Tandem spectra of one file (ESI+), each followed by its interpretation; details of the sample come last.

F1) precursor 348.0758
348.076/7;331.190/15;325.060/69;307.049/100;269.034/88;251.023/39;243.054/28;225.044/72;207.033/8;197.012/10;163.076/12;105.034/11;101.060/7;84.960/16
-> Reads as metal adduct ion. Retention time: 538 s.

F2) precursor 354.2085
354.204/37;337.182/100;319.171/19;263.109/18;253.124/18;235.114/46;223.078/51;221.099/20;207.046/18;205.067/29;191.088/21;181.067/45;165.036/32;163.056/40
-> Mass differences fit NH3 to 337.182, H2O + NH3 to 319.171. Retention time: 530 s.

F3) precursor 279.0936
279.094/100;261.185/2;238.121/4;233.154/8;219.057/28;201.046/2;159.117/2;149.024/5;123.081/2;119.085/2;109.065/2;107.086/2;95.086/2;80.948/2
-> Composition C18H16OP+; not identified further. A better scan would help confirm this. Retention time: 518 s.

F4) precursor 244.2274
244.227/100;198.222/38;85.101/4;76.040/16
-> Mass differences fit CH2O2 to 198.222. Fragment formulas: 198.222 C13H28N+, 85.101 C6H13+, 76.040 C2H6NO2+. [M+H]+ of C14H29NO2; a weak lead is 2-(dodecylamino)acetic acid, CCCCCCCCCCCCNCC(=O)O or something close to it. Likely class: Carboxylic acids and derivatives. Retention time: 526 s.
Ranked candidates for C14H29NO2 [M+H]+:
- 2-(dodecylamino)acetic acid, CCCCCCCCCCCCNCC(=O)O 0.63
- none of these 0.37

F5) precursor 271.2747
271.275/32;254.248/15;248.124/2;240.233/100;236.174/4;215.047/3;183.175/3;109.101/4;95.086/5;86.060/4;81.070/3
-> Mass differences fit NH3 to 254.248, CH5N to 240.233. Peaks explained: 254.248 C16H32NO+, 240.233 C15H30NO+. [M+H]+ of C16H34N2O; a weak lead is N-[3-(methylamino)propyl]dodecanamide, CCCCCCCCCCCC(=O)NCCCNC or something close to it. Retention time: 522 s.
Ranked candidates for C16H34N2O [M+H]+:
- N-[3-(methylamino)propyl]dodecanamide, CCCCCCCCCCCC(=O)NCCCNC 0.64
- none of these 0.36

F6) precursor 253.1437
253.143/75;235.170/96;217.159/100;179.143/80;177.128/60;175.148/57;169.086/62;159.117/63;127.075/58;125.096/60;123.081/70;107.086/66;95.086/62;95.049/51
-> Mass differences fit C2H2O3 to 179.143, C6H10O4 to 107.086. Peaks explained: 179.143 C12H19O+, 169.086 C9H13O3+, 159.117 C12H15+, 123.081 C8H11O+, 107.086 C8H11+, 95.086 C7H11+. Best ion formula, uncertain: C14H21O4+. Retention time: 534 s.

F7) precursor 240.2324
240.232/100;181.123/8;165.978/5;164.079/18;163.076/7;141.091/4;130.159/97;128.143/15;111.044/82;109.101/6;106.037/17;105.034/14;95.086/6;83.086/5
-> Composition C15H30NO+; not identified further. A better scan would help confirm this. Retention time: 527 s.

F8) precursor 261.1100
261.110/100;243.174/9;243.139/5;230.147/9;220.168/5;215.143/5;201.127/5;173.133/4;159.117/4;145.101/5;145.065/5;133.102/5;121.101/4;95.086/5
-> Fragment formulas: 145.101 C11H13+, 145.065 C10H9O+. Likely formula C13H18O4 ([M+Na]+, ion C13H18NaO4+). Retention time: 535 s.

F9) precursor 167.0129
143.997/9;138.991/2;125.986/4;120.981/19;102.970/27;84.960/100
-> Reads as inorganic or metal-containing ion. Retention time: 529 s.

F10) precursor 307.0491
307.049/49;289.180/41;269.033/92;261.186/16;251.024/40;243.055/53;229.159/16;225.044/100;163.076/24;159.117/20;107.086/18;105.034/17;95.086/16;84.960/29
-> Reads as metal adduct ion. A better scan would help confirm this. Retention time: 537 s.

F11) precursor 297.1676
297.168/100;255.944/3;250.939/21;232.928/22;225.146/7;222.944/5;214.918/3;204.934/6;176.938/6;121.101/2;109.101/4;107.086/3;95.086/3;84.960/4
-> Composition C14H26NaO5+; not identified further. This ion alone may not settle the call. Retention time: 527 s.

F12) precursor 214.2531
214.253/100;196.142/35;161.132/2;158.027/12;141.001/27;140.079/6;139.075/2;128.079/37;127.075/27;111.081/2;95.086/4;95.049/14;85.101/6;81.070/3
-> Best ion formula, uncertain: C14H32N+. A better scan would help confirm this. Much of the strong signal is not assigned to this ion. Retention time: 525 s.

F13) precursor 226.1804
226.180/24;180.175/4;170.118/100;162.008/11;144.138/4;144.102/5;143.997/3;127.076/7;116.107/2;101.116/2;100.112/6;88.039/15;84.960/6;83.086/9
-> Mass differences fit C4H8 to 170.118. Assigned ions: 170.118 C9H16NO2+, 144.102 C7H14NO2+, 127.076 C7H11O2+, 100.112 C6H14N+, 88.039 C3H6NO2+, 83.086 C6H11+. Likely formula C13H23NO2 ([M+H]+, ion C13H24NO2+). Retention time: 519 s.

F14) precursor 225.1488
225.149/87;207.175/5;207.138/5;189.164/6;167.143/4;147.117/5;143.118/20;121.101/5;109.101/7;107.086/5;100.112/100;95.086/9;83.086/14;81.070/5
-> Main product ions: 95.086 C7H11+, 83.086 C6H11+. Likely formula C13H20O3 ([M+H]+, ion C13H21O3+). Retention time: 518 s.

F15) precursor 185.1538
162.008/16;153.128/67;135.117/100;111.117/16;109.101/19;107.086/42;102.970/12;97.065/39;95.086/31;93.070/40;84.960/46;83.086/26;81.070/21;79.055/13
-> Mass differences fit CH4O to 153.128. Assigned ions: 153.128 C10H17O+, 135.117 C10H15+. Likely formula C11H20O2 ([M+H]+, ion C11H21O2+). Retention time: 525 s.

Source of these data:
Source given for the study: environmental samples
Mass spectrometer: Q Exactive
Study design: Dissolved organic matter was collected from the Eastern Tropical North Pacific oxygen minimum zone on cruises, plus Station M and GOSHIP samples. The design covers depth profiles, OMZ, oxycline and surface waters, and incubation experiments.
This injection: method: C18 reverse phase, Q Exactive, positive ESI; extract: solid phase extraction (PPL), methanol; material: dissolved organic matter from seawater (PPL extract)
Title: Lab ETNP 2017 and 2018
Repository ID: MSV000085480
